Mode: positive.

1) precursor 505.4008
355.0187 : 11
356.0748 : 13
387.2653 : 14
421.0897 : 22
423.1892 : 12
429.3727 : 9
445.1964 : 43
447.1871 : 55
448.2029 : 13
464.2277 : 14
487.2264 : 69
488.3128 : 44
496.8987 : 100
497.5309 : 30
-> Tentative composition C30H53N2O4+. This scan alone may not settle the call. Some main peaks are unassigned, so the spectrum may be mixed. Retention 1916 s.

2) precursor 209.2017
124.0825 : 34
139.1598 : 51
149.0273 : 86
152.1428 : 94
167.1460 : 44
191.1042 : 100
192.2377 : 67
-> Tentative composition C13H25N2+. This scan alone may not settle the call. Retention 1923 s.

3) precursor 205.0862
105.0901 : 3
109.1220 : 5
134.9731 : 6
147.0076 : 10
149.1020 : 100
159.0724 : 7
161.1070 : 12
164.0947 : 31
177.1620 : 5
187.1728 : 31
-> Tentative composition C12H13O3+. This scan alone may not settle the call. Some main peaks are unassigned, so the spectrum may be mixed. Retention 1929 s.

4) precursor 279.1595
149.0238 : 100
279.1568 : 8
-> C16H23O4+; most likely C16H22O4 as [M+H]+. No structure assigned. (p = 0.88). Retention 1932 s.
Assigned peaks: 279.1568 C16H23O4+ (precursor) | 149.0238 C8H5O3+
Possible structures for C16H22O4 [M+H]+ (probability): Diisobutyl phthalate, CC(C)COC(=O)c1ccccc1C(=O)OCC(C)C (0.30) | Dibutyl phthalate, CCCCOC(=O)c1ccccc1C(=O)OCCCC (0.07) | Octyl hydrogen phthalate, CCCCCCCCOC(=O)c1ccccc1C(=O)O (0.06) | other (0.57)

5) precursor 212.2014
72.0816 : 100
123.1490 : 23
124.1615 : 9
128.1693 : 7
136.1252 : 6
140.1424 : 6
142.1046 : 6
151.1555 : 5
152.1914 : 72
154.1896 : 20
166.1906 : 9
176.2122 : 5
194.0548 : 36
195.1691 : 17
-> Tentative composition C13H26NO+. Retention 1939 s.

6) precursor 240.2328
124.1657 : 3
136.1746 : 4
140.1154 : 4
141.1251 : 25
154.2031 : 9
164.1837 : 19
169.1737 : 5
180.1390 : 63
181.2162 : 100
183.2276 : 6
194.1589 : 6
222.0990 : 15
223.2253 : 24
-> Tentative composition C15H30NO+. This scan alone may not settle the call. Retention 1941 s.

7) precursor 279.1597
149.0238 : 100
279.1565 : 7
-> C16H23O4+; most likely C16H22O4 as [M+H]+. No structure assigned. (p = 0.78). Retention 1943 s.
Assigned peaks: 149.0238 C8H5O3+
Possible structures for C16H22O4 [M+H]+ (probability): Dibutyl phthalate, CCCCOC(=O)c1ccccc1C(=O)OCCCC (0.30) | Diisobutyl phthalate, CC(C)COC(=O)c1ccccc1C(=O)OCC(C)C (0.07) | Octyl hydrogen phthalate, CCCCCCCCOC(=O)c1ccccc1C(=O)O (0.07) | other (0.56)

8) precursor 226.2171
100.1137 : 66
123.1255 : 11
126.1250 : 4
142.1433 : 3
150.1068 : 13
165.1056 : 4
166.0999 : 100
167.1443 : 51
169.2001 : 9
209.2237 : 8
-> Tentative composition C14H28NO+. This scan alone may not settle the call. Retention 1947 s.

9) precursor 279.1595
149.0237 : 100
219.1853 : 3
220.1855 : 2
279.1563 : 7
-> C16H23O4+; most likely C16H22O4 as [M+H]+. No structure assigned. (p = 0.82). Retention 1954 s.
Assigned peaks: 149.0237 C8H5O3+
Possible structures for C16H22O4 [M+H]+ (probability): Dibutyl phthalate, CCCCOC(=O)c1ccccc1C(=O)OCCCC (0.35) | Diisobutyl phthalate, CC(C)COC(=O)c1ccccc1C(=O)OCC(C)C (0.07) | Octyl hydrogen phthalate, CCCCCCCCOC(=O)c1ccccc1C(=O)O (0.07) | 2-Methyl butyl propyl phthalate, CCCOC(=O)c1ccccc1C(=O)OCC(C)CC (0.03) | other (0.48)

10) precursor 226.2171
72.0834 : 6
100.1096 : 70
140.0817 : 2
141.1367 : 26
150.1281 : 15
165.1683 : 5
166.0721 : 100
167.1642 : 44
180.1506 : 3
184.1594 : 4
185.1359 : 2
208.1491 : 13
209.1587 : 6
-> Tentative composition C14H28NO+. This scan alone may not settle the call. Retention 1958 s.

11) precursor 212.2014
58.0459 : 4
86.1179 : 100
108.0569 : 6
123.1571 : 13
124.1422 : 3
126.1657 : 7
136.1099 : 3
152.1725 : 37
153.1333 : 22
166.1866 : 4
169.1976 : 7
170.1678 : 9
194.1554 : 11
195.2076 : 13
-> Tentative composition C13H26NO+. This scan alone may not settle the call. Retention 1962 s.

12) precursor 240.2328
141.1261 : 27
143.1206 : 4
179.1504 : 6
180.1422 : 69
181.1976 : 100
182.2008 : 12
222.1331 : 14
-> Tentative composition C15H30NO+. This scan alone may not settle the call. Retention 1963 s.

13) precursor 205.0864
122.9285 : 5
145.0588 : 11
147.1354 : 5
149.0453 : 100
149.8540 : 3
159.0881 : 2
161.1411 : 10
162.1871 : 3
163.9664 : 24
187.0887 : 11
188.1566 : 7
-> Tentative composition C12H13O3+. This scan alone may not settle the call. Some main peaks are unassigned, so the spectrum may be mixed. Retention 1964 s.

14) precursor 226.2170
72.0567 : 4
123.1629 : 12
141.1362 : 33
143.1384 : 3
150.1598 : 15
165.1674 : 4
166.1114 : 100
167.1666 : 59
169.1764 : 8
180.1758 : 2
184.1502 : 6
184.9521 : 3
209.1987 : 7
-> Tentative composition C14H28NO+. This scan alone may not settle the call. Retention 1969 s.

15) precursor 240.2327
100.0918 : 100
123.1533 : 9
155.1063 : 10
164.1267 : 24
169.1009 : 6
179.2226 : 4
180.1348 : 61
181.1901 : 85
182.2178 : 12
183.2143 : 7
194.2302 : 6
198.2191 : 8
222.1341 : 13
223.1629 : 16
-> Tentative composition C15H30NO+. This scan alone may not settle the call. Retention 1974 s.

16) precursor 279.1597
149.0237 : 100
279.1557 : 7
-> C16H23O4+; most likely C16H22O4 as [M+H]+. No structure assigned. Class: Benzene and substituted derivatives. (p = 0.78). Retention 1977 s.
Assigned peaks: 149.0237 C8H5O3+
Possible structures for C16H22O4 [M+H]+ (probability): Dibutyl phthalate, CCCCOC(=O)c1ccccc1C(=O)OCCCC (0.30) | Diisobutyl phthalate, CC(C)COC(=O)c1ccccc1C(=O)OCC(C)C (0.07) | Octyl hydrogen phthalate, CCCCCCCCOC(=O)c1ccccc1C(=O)O (0.06) | other (0.57)

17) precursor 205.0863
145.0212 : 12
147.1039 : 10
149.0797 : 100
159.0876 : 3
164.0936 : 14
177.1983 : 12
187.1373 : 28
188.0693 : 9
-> Ion formula C12H13O3+; adduct and structure open. This scan alone may not settle the call. Some main peaks are unassigned, so the spectrum may be mixed. Retention 1985 s.

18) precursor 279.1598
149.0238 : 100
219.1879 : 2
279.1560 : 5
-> C16H23O4+; most likely C16H22O4 as [M+H]+. No structure assigned. (p = 0.78). Retention 1988 s.
Assigned peaks: 149.0238 C8H5O3+
Possible structures for C16H22O4 [M+H]+ (probability): Dibutyl phthalate, CCCCOC(=O)c1ccccc1C(=O)OCCCC (0.30) | Diisobutyl phthalate, CC(C)COC(=O)c1ccccc1C(=O)OCC(C)C (0.07) | Octyl hydrogen phthalate, CCCCCCCCOC(=O)c1ccccc1C(=O)O (0.06) | other (0.57)

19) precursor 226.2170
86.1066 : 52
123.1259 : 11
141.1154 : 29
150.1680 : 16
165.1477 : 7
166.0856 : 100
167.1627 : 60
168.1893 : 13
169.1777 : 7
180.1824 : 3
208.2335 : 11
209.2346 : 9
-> Tentative composition C14H28NO+. This scan alone may not settle the call. Retention 1992 s.

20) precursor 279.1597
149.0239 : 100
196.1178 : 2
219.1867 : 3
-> C16H23O4+; most likely C16H22O4 as [M+H]+. No structure assigned. (p = 0.90). Retention 1999 s.
Assigned peaks: 149.0239 C8H5O3+
Possible structures for C16H22O4 [M+H]+ (probability): Dibutyl phthalate, CCCCOC(=O)c1ccccc1C(=O)OCCCC (0.35) | Diisobutyl phthalate, CC(C)COC(=O)c1ccccc1C(=O)OCC(C)C (0.08) | Octyl hydrogen phthalate, CCCCCCCCOC(=O)c1ccccc1C(=O)O (0.06) | other (0.51)

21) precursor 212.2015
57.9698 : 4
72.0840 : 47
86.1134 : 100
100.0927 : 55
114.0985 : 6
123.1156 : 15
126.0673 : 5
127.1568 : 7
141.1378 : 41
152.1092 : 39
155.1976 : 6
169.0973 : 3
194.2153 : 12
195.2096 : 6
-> Tentative composition C13H26NO+. This scan alone may not settle the call. Some main peaks are unassigned, so the spectrum may be mixed. Retention 2007 s.

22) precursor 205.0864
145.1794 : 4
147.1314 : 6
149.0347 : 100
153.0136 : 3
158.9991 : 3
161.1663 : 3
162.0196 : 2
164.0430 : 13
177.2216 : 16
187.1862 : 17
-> Tentative composition C12H13O3+. This scan alone may not settle the call. Some main peaks are unassigned, so the spectrum may be mixed. Retention 2008 s.

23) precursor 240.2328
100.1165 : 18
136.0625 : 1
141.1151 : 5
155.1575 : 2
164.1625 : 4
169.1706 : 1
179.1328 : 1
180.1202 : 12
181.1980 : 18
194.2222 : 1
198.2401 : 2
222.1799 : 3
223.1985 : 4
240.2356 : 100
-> Small ions: 169.1706 C10H21N2+. Retention 2009 s.

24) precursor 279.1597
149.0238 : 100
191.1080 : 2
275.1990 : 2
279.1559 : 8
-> Tentatively Dibutyl phthalate, CCCCOC(=O)c1ccccc1C(=O)OCCCC or a related isomer (C16H22O4, [M+H]+). (p = 0.52). Retention 2011 s.
Assigned peaks: 149.0238 C8H5O3+
Possible structures for C16H22O4 [M+H]+ (probability): Dibutyl phthalate, CCCCOC(=O)c1ccccc1C(=O)OCCCC (0.52) | Diisobutyl phthalate, CC(C)COC(=O)c1ccccc1C(=O)OCC(C)C (0.07) | Octyl hydrogen phthalate, CCCCCCCCOC(=O)c1ccccc1C(=O)O (0.04) | other (0.37)

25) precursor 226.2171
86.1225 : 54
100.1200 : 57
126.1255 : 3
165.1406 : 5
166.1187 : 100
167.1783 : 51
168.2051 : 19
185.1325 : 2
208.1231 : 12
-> Tentative composition C14H28NO+. This scan alone may not settle the call. Retention 2014 s.

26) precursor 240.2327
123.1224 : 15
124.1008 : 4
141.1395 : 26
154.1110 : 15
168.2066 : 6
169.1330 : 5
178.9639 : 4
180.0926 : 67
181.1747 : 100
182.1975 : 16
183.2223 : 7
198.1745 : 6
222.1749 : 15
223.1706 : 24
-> Tentative composition C15H30NO+. This scan alone may not settle the call. Retention 2019 s.

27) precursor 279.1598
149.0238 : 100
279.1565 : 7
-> C16H23O4+; most likely C16H22O4 as [M+H]+. No structure assigned. (p = 0.78). Retention 2022 s.
Assigned peaks: 149.0238 C8H5O3+
Possible structures for C16H22O4 [M+H]+ (probability): Dibutyl phthalate, CCCCOC(=O)c1ccccc1C(=O)OCCCC (0.30) | Diisobutyl phthalate, CC(C)COC(=O)c1ccccc1C(=O)OCC(C)C (0.07) | Octyl hydrogen phthalate, CCCCCCCCOC(=O)c1ccccc1C(=O)O (0.06) | other (0.57)

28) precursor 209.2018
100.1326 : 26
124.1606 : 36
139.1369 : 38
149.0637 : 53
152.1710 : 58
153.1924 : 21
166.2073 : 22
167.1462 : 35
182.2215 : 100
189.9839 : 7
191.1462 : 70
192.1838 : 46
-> Likely siloxane background ion. This scan alone may not settle the call. (p = 0.93). Retention 2023 s.

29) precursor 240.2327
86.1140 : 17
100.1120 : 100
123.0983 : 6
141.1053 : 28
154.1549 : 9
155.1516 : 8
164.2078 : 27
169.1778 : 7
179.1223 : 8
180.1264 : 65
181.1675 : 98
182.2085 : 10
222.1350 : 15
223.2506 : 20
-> Tentative composition C15H30NO+. Retention 2041 s.

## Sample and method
Acquired on: LTQ Velos ETD
Sample: run type: pooled QC; method: LC-MS/MS lipidomics, positive mode
Dataset: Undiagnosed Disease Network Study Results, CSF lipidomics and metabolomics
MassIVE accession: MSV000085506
